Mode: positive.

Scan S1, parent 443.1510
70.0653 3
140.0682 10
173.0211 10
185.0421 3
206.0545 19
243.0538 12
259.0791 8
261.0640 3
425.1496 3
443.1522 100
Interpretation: Small ions: 70.0653 C4H8N+. It comes off at 1.6 min.

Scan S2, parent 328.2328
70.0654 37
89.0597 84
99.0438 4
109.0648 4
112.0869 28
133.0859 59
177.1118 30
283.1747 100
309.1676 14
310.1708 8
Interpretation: Tentative composition C14H34NO7+. Confidence 0.90. It comes off at 1.6 min.
Peak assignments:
  89.0597 C4H9O2+
  109.0648 C7H9O+
  177.1118 C8H17O4+
  283.1747 C12H27O7+ (C2H7N lost)

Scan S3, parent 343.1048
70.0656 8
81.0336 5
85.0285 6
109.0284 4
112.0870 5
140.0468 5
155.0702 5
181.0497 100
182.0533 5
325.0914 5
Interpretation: Ranked ion formulas (unconfirmed): C14H20N2O6P+ 0.46; C16H15N4O5+ 0.11. Small ions: 85.0285 C4H5O2+, 70.0656 C4H8N+. It comes off at 1.6 min.

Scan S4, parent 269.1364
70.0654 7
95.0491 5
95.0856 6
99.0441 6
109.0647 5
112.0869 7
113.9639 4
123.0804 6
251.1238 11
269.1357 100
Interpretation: Ranked ion formulas (unconfirmed): C10H17N6O3+ 0.44. Small ions: 112.0869 C5H10N3+, 99.0441 C5H7O2+, 95.0856 C7H11+, 70.0654 C4H8N+. Possible markers: 70.0654 (proline immonium). It comes off at 1.6 min.

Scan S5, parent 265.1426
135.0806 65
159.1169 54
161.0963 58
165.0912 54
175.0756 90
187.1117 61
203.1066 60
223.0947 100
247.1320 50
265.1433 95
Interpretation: Ion C15H21O4+, likely [M+H]+ of C15H20O4; structure open. Confidence 0.83. It comes off at 1.5 min.
Peak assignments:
  135.0806 C9H11O+
  159.1169 C12H15+
  161.0963 C11H13O+
  165.0912 C10H13O2+
  175.0756 C11H11O2+ (C4H10O2 lost)
  187.1117 C13H15O+ (C2H6O3 lost)
  203.1066 C13H15O2+ (C2H6O2 lost)
  247.1320 C15H19O3+ (H2O lost)
  265.1433 C15H21O4+ precursor

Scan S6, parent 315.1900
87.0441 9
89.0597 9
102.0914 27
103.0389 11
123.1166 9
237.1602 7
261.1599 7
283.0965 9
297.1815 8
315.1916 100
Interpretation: Ion C15H27N2O5+, likely [M+H]+ of C15H26N2O5; structure open. This scan alone may not settle the call. Confidence 0.82. It comes off at 1.6 min.
Peak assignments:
  87.0441 C4H7O2+
  89.0597 C4H9O2+
  102.0914 C5H12NO+
  103.0389 C4H7O3+
  123.1166 C9H15+
  237.1602 C13H21N2O2+ (C2H6O3 lost)
  261.1599 C15H21N2O2+ (3 H2O lost)
  297.1815 C15H25N2O4+ (H2O lost)
  315.1916 C15H27N2O5+ precursor

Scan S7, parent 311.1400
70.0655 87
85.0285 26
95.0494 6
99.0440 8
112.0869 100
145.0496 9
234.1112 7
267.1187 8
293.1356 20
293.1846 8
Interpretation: Small ions: 112.0869 C5H10N3+, 95.0494 C6H7O+, 85.0285 C4H5O2+, 70.0655 C4H8N+. Possible markers: 70.0655 (proline immonium). It comes off at 1.5 min.

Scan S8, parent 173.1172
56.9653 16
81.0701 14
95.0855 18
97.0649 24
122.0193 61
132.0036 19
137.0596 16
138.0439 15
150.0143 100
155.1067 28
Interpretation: Ion C9H17O3+, likely [M+H]+ of C9H16O3; structure open. Some main peaks are unassigned, so the spectrum may be mixed. It comes off at 1.6 min.

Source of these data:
Source: Homo sapiens
Instrument: Q Exactive
Study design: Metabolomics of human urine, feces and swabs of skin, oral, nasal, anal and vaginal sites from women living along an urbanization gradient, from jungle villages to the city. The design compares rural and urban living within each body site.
Material: anal region
Extract: ethanol-water (9:1)
Clinical group: healthy
Method: C18 positive ESI, Q Exactive
Dataset: Amerindians UrbanizationGradient
Tags: feces, urine, skin, urban
Repository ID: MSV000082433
